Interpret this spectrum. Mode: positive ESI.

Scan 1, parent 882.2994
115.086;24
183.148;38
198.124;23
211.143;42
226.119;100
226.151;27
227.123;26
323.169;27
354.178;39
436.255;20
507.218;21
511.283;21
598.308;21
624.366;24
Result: No confident formula. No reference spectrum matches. RT 4.9 min.

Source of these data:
Source: Homo sapiens
Acquired on: maXis
Extract: methanol-water (4:1)
Clinical group: healthy
Method: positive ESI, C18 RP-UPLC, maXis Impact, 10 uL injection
Material: breast milk
Keywords: breast milk, GNPS, SEED CMI
